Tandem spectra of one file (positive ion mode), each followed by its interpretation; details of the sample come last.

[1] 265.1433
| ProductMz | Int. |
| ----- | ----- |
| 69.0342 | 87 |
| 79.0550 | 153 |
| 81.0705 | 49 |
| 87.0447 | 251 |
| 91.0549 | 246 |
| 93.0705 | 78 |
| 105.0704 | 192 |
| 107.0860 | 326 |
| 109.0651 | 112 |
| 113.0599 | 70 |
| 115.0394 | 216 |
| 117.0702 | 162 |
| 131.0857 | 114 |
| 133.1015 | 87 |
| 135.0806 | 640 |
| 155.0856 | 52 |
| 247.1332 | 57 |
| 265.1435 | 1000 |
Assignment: Small ions: 135.0806 C9H11O+, 133.1015 C10H13+, 131.0857 C10H11+, 117.0702 C9H9+, 115.0394 C5H7O3+, 113.0599 C6H9O2+, 109.0651 C7H9O+, 107.0860 C8H11+, 105.0704 C8H9+, 93.0705 C7H9+, 91.0549 C7H7+, 81.0705 C6H9+. Possible markers: 91.0549 (benzyl or tropylium). No confident formula. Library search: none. Retention time: 3.5 min.

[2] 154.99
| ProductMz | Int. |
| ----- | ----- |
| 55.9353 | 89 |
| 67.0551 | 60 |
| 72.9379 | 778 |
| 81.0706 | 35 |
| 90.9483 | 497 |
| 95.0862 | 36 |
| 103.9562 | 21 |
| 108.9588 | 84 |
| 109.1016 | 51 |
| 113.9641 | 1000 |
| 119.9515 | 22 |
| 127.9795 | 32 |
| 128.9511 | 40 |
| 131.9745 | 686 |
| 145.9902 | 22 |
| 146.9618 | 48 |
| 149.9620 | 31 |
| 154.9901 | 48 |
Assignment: Likely inorganic or metal-containing ion. Retention time: 3.5 min.

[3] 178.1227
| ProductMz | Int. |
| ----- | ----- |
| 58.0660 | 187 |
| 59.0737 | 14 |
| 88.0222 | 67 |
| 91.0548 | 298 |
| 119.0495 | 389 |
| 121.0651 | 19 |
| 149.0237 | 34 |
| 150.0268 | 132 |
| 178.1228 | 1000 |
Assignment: Small ions: 91.0548 C7H7+. Possible markers: 91.0548 (benzyl or tropylium). No confident formula. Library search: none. Retention time: 3.5 min.

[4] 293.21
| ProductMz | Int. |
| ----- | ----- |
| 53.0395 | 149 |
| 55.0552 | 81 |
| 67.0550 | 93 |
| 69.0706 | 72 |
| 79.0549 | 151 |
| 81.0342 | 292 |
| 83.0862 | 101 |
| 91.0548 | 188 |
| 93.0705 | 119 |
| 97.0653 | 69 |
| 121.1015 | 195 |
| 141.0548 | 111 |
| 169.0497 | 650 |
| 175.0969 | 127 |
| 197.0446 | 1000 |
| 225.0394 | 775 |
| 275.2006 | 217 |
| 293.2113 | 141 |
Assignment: Small ions: 141.0548 C7H9O3+, 121.1015 C9H13+, 97.0653 C6H9O+, 93.0705 C7H9+, 91.0548 C7H7+. Possible markers: 91.0548 (benzyl or tropylium). No confident formula. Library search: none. Retention time: 3.5 min.

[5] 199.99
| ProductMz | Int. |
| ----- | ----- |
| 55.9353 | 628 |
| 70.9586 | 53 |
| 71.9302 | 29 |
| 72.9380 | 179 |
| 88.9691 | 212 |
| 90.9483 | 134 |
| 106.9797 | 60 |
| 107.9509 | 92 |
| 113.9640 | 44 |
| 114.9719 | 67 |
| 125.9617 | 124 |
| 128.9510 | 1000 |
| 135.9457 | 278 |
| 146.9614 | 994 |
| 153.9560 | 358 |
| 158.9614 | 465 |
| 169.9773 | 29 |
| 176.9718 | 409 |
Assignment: Likely inorganic or metal-containing ion. Retention time: 3.5 min.

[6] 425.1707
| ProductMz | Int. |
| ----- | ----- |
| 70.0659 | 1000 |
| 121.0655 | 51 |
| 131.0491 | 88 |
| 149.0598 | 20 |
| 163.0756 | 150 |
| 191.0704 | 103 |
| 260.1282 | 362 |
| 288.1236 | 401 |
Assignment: Small ions: 131.0491 C9H7O+, 121.0655 C8H9O+. No confident formula. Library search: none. Retention time: 3.5 min.

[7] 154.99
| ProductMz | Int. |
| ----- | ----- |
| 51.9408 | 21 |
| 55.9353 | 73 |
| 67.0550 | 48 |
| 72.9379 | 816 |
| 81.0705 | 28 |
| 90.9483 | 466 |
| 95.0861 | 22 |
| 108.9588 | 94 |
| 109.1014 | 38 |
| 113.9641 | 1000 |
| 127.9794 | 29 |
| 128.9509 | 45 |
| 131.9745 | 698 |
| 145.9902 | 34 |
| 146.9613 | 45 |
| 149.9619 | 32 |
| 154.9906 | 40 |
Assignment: Likely inorganic or metal-containing ion. Retention time: 3.5 min.

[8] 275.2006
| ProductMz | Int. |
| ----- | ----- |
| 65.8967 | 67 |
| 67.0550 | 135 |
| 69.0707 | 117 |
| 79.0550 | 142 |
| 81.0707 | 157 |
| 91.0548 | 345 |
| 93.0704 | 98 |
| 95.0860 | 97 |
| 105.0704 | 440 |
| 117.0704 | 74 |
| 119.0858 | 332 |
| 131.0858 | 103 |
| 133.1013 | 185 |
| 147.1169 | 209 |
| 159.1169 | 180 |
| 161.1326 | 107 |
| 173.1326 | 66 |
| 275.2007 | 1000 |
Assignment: Small ions: 173.1326 C13H17+, 161.1326 C12H17+, 159.1169 C12H15+, 147.1169 C11H15+, 133.1013 C10H13+, 131.0858 C10H11+, 119.0858 C9H11+, 117.0704 C9H9+, 105.0704 C8H9+, 95.0860 C7H11+, 93.0704 C7H9+, 91.0548 C7H7+. Possible markers: 91.0548 (benzyl or tropylium). No confident formula. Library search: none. Retention time: 3.5 min.

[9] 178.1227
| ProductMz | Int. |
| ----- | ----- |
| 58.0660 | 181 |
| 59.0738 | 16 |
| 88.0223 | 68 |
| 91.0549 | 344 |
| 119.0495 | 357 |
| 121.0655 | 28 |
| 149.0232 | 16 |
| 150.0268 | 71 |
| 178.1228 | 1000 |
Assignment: Small ions: 121.0655 C8H9O+, 91.0549 C7H7+. Possible markers: 91.0549 (benzyl or tropylium). No confident formula. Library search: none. Retention time: 3.5 min.

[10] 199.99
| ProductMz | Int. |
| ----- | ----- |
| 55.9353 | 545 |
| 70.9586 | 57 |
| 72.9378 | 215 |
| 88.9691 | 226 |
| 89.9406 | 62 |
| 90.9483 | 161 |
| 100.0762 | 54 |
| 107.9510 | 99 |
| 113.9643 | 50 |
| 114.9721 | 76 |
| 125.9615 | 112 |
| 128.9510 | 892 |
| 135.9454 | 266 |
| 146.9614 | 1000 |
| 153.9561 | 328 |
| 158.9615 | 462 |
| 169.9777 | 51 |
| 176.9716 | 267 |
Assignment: Likely inorganic or metal-containing ion. Retention time: 3.5 min.

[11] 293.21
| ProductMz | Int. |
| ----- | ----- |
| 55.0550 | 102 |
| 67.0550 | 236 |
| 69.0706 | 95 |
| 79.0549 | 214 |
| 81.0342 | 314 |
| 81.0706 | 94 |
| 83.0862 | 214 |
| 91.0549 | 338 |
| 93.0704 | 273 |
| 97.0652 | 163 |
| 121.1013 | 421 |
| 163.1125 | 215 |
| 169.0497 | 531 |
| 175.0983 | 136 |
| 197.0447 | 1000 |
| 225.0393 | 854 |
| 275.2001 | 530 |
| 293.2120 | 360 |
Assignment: Small ions: 163.1125 C11H15O+, 121.1013 C9H13+, 97.0652 C6H9O+, 93.0704 C7H9+. No confident formula. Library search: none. Retention time: 3.5 min.

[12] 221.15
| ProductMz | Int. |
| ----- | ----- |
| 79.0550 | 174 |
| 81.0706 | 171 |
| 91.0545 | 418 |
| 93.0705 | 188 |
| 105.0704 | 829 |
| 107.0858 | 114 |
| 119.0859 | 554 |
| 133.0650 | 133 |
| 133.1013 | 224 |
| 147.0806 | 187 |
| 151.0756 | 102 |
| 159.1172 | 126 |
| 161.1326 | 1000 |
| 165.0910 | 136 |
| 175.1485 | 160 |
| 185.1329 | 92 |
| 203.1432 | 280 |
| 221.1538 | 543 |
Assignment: No confident formula. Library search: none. Retention time: 3.5 min.

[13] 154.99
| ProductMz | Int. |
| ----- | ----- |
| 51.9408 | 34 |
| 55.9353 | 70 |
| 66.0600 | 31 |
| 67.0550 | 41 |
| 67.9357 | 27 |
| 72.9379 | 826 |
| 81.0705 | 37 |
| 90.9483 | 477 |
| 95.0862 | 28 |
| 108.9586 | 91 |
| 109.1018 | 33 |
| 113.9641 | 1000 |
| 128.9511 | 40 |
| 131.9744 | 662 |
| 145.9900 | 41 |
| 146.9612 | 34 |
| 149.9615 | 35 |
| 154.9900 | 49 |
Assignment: Likely inorganic or metal-containing ion. Retention time: 3.5 min.

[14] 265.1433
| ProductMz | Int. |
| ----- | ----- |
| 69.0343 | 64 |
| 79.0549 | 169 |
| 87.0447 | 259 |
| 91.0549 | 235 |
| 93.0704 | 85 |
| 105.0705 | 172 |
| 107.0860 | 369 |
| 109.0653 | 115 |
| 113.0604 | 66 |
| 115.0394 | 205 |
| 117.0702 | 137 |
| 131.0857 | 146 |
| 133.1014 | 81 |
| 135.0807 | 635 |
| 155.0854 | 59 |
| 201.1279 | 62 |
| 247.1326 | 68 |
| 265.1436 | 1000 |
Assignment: Small ions: 135.0807 C9H11O+, 133.1014 C10H13+, 131.0857 C10H11+, 117.0702 C9H9+, 115.0394 C5H7O3+, 113.0604 C6H9O2+, 109.0653 C7H9O+, 107.0860 C8H11+, 105.0705 C8H9+, 93.0704 C7H9+, 91.0549 C7H7+. Possible markers: 91.0549 (benzyl or tropylium). No confident formula. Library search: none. Retention time: 3.6 min.

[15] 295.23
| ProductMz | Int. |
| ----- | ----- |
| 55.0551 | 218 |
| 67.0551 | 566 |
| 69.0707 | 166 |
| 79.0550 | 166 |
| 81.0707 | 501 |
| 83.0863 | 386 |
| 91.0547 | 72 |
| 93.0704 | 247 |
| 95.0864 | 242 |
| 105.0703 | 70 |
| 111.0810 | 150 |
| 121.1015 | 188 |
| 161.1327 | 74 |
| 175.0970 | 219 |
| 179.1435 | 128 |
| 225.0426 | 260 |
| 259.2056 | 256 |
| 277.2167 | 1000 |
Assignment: Small ions: 93.0704 C7H9+, 91.0547 C7H7+. No confident formula. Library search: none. Retention time: 3.6 min.

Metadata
Organism: Penicillium expansum
Instrument: Q Exactive Plus
Preparation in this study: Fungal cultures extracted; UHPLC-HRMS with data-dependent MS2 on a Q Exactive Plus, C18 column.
Method: UHPLC-HRMS ddMS2 C18 Q Exactive Plus
Title: environmental fungi dataset 01
Keywords: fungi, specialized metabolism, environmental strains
